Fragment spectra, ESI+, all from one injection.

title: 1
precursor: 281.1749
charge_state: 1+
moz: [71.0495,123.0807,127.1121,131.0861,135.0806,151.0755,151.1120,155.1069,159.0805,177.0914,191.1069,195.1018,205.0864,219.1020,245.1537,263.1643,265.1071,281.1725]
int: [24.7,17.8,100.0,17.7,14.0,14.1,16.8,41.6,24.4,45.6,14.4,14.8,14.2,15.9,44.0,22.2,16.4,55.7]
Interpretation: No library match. Tentative formulas, best first: C16H25O4+, score 0.86. If C16H25O4+: fragment formulas: 263.1643 C16H23O3+, 245.1537 C16H21O2+, 219.1020 C13H15O3+, 195.1018 C11H15O3+, 191.1069 C12H15O2+, 177.0914 C11H13O2+, 155.1069 C9H15O2+, 151.1120 C10H15O+, 151.0755 C9H11O2+, 135.0806 C9H11O+, 131.0861 C10H11+, 127.1121 C8H15O+, 123.0807 C8H11O+, 71.0495 C4H7O+. Neutral losses: H2O to 263.1643, 2 H2O to 245.1537. Retention time: 3.6 min.

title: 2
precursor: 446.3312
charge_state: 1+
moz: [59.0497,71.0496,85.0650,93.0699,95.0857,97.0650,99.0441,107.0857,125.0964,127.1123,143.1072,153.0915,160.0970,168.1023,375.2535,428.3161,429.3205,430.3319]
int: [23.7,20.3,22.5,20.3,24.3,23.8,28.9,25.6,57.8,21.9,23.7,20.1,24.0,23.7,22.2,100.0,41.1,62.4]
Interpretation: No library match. Formula: undetermined. Fragments with one fitting formula: 160.0970 C7H14NO3+, 143.1072 C8H15O2+, 127.1123 C8H15O+, 125.0964 C8H13O+, 107.0857 C8H11+, 99.0441 C5H7O2+, 97.0650 C6H9O+, 95.0857 C7H11+, 93.0699 C7H9+, 85.0650 C5H9O+, 71.0496 C4H7O+, 59.0497 C3H7O+. Retention time: 3.6 min.

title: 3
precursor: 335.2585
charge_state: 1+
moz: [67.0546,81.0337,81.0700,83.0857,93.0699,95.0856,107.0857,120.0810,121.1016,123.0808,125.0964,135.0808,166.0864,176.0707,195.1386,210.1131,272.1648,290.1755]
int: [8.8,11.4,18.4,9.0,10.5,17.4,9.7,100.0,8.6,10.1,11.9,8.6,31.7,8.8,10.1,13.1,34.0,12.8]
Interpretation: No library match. Formula: undetermined. Fragments with one fitting formula: 135.0808 C9H11O+, 125.0964 C8H13O+, 123.0808 C8H11O+, 121.1016 C9H13+, 120.0810 C8H10N+, 107.0857 C8H11+, 95.0856 C7H11+, 93.0699 C7H9+, 83.0857 C6H11+, 81.0700 C6H9+, 81.0337 C5H5O+, 67.0546 C5H7+. Retention time: 3.6 min.

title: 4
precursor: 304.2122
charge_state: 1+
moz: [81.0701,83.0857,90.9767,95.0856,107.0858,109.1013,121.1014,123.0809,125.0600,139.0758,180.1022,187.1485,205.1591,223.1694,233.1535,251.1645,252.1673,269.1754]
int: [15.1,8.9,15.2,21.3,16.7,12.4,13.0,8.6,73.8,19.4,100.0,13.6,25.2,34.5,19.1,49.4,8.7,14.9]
ion: ["C6H9+","C6H11+",null,"C7H11+","C8H11+ (loss of C7H19NO5)","C8H13+ (loss of C7H17NO5)","C9H13+ (loss of C6H17NO5)","C8H11O+ (loss of C7H19NO4)","C7H9O2+ (loss of C8H21NO3)","C8H11O2+ (loss of C7H19NO3)",null,"C14H19+ (loss of CH11NO5)","C14H21O+ (loss of CH9NO4)","C14H23O2+ (loss of CH7NO3)","C15H21O2+ (loss of H9NO3)","C15H23O3+ (loss of 2 H2O + NH3)",null,"C15H25O4+ (loss of H2O + NH3)"]
Interpretation: Ion C15H30NO5+, likely [M+NH4]+ of C15H26O5; structure open. Retention time: 3.8 min.
Chance of each structure for C15H26O5 [M+NH4]+: 7-oxopentadecanedioic acid, O=C(O)CCCCCCCC(=O)CCCCCC(=O)O, p=0.11; not listed, p=0.89

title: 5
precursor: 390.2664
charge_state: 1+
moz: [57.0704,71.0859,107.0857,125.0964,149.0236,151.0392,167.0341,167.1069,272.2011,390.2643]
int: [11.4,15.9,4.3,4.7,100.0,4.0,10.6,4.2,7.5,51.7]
ion: ["C4H9+","C5H11+","C8H11+","C8H13O+","C8H5O3+","C8H7O3+","C8H7O4+","C10H15O2+","C18H26NO+ (loss of C5H10O3)","C23H36NO4+ precursor"]
Interpretation: Best ion formula, uncertain: C23H36NO4+. Retention time: 3.8 min.

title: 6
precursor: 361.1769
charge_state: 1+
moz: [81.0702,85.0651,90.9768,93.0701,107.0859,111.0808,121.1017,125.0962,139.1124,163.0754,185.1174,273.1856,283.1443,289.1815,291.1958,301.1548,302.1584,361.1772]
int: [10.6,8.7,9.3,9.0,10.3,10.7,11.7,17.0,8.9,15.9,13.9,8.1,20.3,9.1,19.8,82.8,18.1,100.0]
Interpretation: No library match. Tentative formulas, best first: C19H25N2O5+, score 0.64. If right, neutral C19H24N2O5, [M+H]+. If C19H25N2O5+: main product ions: 301.1548 C17H21N2O3+, 289.1815 C18H25O3+, 283.1443 C17H19N2O2+, 273.1856 C18H25O2+, 185.1174 C10H17O3+, 163.0754 C10H11O2+, 139.1124 C9H15O+, 125.0962 C8H13O+, 121.1017 C9H13+, 111.0808 C7H11O+, 107.0859 C8H11+, 93.0701 C7H9+, 85.0651 C5H9O+, 81.0702 C6H9+. Neutral losses: C2H4O2 to 301.1548. Retention time: 3.9 min.

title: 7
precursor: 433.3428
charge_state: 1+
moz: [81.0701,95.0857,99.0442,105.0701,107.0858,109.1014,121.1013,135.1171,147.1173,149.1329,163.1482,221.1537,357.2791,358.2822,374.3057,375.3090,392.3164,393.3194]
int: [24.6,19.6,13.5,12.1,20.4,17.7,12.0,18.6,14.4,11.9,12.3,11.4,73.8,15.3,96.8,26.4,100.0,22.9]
ion: ["C6H9+","C7H11+","C5H7O2+","C8H9+","C8H11+","C8H13+","C9H13+","C10H15+","C11H15+","C11H17+","C12H19+","C14H21O2+","C24H37O2+ (loss of C2H8N2O)",null,"C24H40NO2+ (loss of C2H5NO)",null,"C24H42NO3+ (loss of C2H3N)",null]
Interpretation: Best ion formula, uncertain: C26H45N2O3+. This ion alone may not settle the call. Retention time: 4.0 min.

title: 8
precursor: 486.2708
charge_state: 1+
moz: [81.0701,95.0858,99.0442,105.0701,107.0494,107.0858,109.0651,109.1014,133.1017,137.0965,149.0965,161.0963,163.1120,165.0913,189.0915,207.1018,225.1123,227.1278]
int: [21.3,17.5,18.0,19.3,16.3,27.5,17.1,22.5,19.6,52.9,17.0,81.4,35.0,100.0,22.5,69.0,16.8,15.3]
ion: ["C6H9+","C7H11+","C5H7O2+","C8H9+","C7H7O+","C8H11+","C7H9O+","C8H13+","C10H13+","C9H13O+","C10H13O+","C11H13O+","C11H15O+","C10H13O2+","C12H13O2+","C12H15O3+","C12H17O4+","C12H19O4+"]
Interpretation: Ion C24H40NO9+, likely [M+NH4]+ of C24H36O9; structure open. Retention time: 4.0 min.

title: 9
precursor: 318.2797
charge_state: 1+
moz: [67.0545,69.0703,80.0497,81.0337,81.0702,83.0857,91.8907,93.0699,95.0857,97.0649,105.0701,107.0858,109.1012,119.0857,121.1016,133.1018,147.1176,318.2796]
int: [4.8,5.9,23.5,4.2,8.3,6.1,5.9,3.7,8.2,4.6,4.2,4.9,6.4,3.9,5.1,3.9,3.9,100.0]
ion: ["C5H7+","C5H9+","C5H6N+","C5H5O+","C6H9+","C6H11+",null,"C7H9+","C7H11+","C6H9O+","C8H9+","C8H11+","C8H13+","C9H11+ (loss of C12H25NO)","C9H13+ (loss of C12H23NO)","C10H13+ (loss of C11H23NO)","C11H15+ (loss of C10H21NO)","C21H36NO+ precursor"]
Interpretation: Best ion formula, uncertain: C21H36NO+. Retention time: 4.5 min.
Chance of each structure for C21H35NO [M+H]+: Funtumine, CC(=O)C1CCC2C3CCC4CC(N)CCC4(C)C3CCC12C, p=0.10; not listed, p=0.90

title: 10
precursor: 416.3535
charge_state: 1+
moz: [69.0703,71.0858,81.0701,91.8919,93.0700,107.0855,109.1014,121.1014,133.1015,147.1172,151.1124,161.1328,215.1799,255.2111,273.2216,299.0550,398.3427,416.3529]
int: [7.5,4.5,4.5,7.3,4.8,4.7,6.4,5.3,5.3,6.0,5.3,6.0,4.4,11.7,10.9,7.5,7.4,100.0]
ion: ["C5H9+","C5H11+","C6H9+",null,"C7H9+","C8H11+","C8H13+","C9H13+","C10H13+","C11H15+","C10H15O+","C12H17+","C16H23+","C19H27+ (loss of C8H19NO2)","C19H29O+ (loss of C8H17NO)",null,"C27H44NO+ (loss of H2O)","C27H46NO2+ precursor"]
Interpretation: Likely Tomatidine, CC1CCC2(NC1)OC1CC3C4CCC5CC(O)CCC5(C)C4CCC3(C)C1C2C or a close isomer (C27H45NO2, [M+H]+). Retention time: 4.6 min.
Chance of each structure for C27H45NO2 [M+H]+: Tomatidine, CC1CCC2(NC1)OC1CC3C4CCC5CC(O)CCC5(C)C4CCC3(C)C1C2C, p=0.44; Jurubidine, CC1CCC2(OC1)OC1CC3C4CCC5CC(N)CCC5(C)C4CCC3(C)C1C2C, p=0.20; CC1=C(CCC(C)CN)OC2CC3C4CCC5CC(O)CCC5(C)C4CCC3(C)C12, p=0.13; not listed, p=0.23

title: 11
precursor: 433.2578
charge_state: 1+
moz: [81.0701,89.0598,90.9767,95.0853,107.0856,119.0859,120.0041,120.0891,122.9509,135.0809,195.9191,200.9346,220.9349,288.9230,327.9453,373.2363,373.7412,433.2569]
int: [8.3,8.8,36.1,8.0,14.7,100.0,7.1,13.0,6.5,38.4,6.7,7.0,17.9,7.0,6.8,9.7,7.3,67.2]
ion: ["C6H9+",null,null,"C7H11+","C8H11+","C9H11+",null,null,null,"C9H11O+",null,null,null,null,null,"C21H34NaO4+ (loss of C2H4O2)",null,"C23H38NaO6+ precursor"]
Interpretation: Best ion formula, uncertain: C23H38NaO6+. This ion alone may not settle the call. Retention time: 5.3 min.

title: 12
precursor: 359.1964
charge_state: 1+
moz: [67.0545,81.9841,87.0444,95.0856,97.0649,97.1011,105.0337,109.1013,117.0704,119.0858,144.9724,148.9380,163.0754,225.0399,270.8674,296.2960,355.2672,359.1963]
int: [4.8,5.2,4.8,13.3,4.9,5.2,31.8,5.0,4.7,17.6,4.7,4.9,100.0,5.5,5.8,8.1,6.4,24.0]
ion: ["C5H7+",null,"C4H7O2+","C7H11+","C6H9O+","C7H13+","C7H5O+","C8H13+","C9H9+","C9H11+",null,null,"C10H11O2+ (loss of C10H16N2O2)",null,null,null,null,"C20H27N2O4+ precursor"]
Interpretation: Best ion formula, uncertain: C20H27N2O4+. Retention time: 6.1 min.

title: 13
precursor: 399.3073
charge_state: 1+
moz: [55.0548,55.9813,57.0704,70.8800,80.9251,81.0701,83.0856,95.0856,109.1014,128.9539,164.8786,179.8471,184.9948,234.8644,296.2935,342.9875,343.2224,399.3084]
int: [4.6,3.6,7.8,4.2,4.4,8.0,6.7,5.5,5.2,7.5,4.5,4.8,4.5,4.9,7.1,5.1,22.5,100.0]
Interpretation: Composition C21H44NaO5+; not identified further. This ion alone may not settle the call. Retention time: 6.2 min.

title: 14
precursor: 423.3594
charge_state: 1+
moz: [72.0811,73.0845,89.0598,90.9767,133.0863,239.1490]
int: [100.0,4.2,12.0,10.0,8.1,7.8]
ion: ["C4H10N+",null,null,null,null,null]
Interpretation: Best ion formula, uncertain: C25H47N2O3+. Retention time: 6.8 min.

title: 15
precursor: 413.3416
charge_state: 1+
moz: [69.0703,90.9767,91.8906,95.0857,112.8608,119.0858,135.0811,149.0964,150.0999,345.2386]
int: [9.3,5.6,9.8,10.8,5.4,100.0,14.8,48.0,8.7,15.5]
ion: ["C5H9+",null,null,"C7H11+",null,"C9H11+","C9H11O+","C10H13O+",null,null]
Interpretation: Best ion formula, uncertain: C28H45O2+. Retention time: 7.1 min.

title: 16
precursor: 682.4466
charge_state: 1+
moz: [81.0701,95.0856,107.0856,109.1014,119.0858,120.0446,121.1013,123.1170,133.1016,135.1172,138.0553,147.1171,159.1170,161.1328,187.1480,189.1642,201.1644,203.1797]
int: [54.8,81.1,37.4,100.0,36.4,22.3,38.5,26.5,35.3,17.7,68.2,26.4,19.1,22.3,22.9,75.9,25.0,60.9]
ion: ["C6H9+","C7H11+","C8H11+","C8H13+","C9H11+","C7H6NO+","C9H13+","C9H15+","C10H13+","C10H15+","C7H8NO2+","C11H15+","C12H15+","C12H17+","C14H19+","C14H21+","C15H21+","C15H23+"]
Interpretation: [M+H]+ of C44H59NO5; a weak lead is 7-Epizucchini factor A, CC1(COC(=O)c2ccccc2)CCC2(C)CCC3(C)C4=C(CCC3(C)C2C1)C1(C)CCC(OC(=O)c2ccc(N)cc2)C(C)(C)C1CC4O or something close to it. Retention time: 7.4 min.
Chance of each structure for C44H59NO5 [M+H]+: 7-Epizucchini factor A, CC1(COC(=O)c2ccccc2)CCC2(C)CCC3(C)C4=C(CCC3(C)C2C1)C1(C)CCC(OC(=O)c2ccc(N)cc2)C(C)(C)C1CC4O, p=0.40; not listed, p=0.60

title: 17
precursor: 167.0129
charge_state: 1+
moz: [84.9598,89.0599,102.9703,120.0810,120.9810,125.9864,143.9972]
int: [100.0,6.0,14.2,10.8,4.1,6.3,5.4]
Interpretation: Likely inorganic or metal-containing ion. Retention time: 9.1 min.

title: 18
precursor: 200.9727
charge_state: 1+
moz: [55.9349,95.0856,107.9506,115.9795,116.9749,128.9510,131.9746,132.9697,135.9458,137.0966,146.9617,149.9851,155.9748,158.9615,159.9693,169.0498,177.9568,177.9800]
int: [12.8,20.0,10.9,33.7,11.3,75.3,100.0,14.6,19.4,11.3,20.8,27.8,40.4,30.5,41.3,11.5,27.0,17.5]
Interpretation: Probably not a sample metabolite as such: iron adduct ion, FeC5H7NO4+. Retention time: 9.2 min.

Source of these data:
Organism: Homo sapiens
Mass spectrometer: Q Exactive
Study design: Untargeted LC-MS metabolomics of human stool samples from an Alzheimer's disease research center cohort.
Material: stool
Project: U19 Stanford ADRC Samples
